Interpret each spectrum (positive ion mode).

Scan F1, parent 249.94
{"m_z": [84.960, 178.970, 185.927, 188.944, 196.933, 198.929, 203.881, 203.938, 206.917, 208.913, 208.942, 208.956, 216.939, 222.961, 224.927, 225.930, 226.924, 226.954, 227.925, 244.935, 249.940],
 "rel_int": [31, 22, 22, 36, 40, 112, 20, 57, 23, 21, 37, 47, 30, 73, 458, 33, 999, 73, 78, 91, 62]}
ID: Reads as inorganic or metal-containing ion. Retention 13.1 min.

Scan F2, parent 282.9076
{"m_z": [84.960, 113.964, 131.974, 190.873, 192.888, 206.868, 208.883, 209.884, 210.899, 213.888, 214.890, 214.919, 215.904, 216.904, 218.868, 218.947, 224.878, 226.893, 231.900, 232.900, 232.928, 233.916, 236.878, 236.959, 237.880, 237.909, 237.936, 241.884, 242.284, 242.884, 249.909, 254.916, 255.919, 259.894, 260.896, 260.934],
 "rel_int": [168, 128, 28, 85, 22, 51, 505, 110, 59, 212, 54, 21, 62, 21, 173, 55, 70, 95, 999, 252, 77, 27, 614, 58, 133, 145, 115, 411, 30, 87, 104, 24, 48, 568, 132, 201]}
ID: Reads as inorganic or metal-containing ion. Retention 13.1 min.

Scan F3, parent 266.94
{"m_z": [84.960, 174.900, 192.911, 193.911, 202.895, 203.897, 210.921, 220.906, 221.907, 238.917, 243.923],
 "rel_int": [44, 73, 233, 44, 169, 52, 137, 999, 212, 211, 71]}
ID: Reads as inorganic or metal-containing ion. Retention 13.2 min.

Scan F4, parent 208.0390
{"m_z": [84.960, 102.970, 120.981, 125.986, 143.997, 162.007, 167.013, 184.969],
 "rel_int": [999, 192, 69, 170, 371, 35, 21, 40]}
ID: Probably not a sample metabolite as such: calcium adduct ion, CaC7H10N3O2+. Retention 13.2 min.

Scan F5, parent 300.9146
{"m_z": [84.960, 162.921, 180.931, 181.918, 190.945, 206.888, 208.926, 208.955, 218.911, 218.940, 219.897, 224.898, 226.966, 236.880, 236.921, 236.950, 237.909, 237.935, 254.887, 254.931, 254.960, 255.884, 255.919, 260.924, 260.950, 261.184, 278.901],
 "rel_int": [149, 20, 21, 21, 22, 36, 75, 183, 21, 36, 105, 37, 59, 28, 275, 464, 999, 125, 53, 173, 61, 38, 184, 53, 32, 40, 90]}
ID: Reads as inorganic or metal-containing ion. Retention 13.2 min.

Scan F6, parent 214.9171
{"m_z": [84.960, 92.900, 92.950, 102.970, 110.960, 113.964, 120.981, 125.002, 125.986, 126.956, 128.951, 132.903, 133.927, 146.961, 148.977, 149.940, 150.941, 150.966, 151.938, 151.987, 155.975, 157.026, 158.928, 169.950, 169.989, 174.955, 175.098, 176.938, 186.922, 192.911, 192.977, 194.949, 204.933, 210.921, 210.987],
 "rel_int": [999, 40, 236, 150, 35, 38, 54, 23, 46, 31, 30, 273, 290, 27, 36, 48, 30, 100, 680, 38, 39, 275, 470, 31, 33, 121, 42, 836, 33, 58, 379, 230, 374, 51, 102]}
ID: Reads as inorganic or metal-containing ion. Retention 13.2 min.

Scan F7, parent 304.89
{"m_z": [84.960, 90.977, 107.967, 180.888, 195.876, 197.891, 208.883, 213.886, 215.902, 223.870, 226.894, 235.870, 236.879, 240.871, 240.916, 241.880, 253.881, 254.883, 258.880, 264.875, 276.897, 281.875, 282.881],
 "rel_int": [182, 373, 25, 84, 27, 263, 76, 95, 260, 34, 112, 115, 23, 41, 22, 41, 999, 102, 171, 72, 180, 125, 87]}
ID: Reads as inorganic or metal-containing ion. Retention 13.2 min.

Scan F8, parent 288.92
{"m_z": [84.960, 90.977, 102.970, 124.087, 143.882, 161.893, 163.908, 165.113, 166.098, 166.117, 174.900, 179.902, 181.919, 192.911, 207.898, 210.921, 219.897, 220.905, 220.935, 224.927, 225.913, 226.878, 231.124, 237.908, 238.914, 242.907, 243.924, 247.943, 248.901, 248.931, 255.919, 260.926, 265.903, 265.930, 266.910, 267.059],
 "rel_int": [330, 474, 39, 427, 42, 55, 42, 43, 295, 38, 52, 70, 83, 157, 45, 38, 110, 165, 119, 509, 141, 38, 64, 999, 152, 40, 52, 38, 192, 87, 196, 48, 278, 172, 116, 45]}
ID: Reads as inorganic or metal-containing ion. Retention 13.2 min.

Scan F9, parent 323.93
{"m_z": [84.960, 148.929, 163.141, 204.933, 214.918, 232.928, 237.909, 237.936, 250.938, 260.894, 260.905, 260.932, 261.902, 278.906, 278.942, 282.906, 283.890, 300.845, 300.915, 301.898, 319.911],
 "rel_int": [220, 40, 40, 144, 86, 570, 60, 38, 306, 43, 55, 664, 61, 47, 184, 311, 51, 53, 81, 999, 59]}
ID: Reads as inorganic or metal-containing ion. Retention 13.2 min.

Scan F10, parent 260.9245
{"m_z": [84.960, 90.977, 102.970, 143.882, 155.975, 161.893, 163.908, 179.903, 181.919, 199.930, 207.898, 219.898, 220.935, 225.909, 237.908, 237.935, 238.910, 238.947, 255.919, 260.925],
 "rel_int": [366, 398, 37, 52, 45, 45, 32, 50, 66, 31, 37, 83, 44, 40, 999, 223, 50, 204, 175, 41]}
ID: Reads as inorganic or metal-containing ion. Retention 13.2 min.

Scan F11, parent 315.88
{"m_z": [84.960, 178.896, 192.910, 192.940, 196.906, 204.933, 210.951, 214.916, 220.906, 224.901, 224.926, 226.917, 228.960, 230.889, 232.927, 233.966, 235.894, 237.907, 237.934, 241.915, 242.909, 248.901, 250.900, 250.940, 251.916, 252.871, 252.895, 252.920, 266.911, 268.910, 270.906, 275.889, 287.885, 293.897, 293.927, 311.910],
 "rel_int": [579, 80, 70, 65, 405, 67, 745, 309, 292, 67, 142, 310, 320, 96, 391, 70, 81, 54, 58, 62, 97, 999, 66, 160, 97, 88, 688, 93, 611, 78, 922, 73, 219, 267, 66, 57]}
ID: Reads as inorganic or metal-containing ion. Retention 13.2 min.

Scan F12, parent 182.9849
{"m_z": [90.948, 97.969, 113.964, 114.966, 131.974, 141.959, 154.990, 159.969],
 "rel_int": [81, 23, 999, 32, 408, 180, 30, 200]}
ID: Reads as inorganic or metal-containing ion. Retention 13.2 min.

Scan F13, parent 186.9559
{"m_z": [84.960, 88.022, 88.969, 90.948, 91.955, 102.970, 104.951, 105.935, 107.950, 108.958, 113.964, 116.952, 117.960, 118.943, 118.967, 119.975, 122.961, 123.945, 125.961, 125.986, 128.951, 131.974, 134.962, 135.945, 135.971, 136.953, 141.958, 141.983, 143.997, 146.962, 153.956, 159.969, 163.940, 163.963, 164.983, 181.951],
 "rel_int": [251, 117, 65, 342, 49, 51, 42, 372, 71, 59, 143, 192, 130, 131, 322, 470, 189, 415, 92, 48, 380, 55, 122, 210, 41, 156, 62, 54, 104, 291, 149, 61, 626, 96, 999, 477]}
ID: Reads as inorganic or metal-containing ion. Retention 13.2 min.

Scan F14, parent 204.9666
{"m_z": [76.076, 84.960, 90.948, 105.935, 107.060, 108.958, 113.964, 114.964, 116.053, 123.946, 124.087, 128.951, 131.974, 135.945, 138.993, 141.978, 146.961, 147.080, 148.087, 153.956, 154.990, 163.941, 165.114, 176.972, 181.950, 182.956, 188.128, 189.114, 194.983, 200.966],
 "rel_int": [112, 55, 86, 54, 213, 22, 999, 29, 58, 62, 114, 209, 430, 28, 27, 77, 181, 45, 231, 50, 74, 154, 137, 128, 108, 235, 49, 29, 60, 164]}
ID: Reads as inorganic or metal-containing ion. Retention 13.2 min.

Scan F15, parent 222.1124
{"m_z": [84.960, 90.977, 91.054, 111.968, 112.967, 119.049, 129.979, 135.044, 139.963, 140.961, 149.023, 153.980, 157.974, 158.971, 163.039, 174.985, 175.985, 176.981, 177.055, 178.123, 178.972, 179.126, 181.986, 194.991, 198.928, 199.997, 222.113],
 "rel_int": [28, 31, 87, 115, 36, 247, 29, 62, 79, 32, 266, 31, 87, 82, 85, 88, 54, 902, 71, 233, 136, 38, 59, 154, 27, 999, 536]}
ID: Fragments with one fitting formula: 91.054 C7H7+. Retention 13.2 min.

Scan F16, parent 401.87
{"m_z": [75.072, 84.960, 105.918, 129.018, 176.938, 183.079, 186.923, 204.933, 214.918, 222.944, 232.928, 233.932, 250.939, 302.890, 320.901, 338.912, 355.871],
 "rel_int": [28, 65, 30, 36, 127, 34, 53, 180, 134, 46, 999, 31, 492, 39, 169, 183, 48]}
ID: Reads as inorganic or metal-containing ion. Retention 13.2 min.

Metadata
Source given for the study: environmental samples
Mass spectrometer: Q Exactive
Preparation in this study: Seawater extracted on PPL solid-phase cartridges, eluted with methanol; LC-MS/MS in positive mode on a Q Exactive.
Material: seawater dissolved organic matter
Extract: PPL solid-phase extraction
Method: positive mode
Data set: Marine DOM Hawaii K-Bay Survey
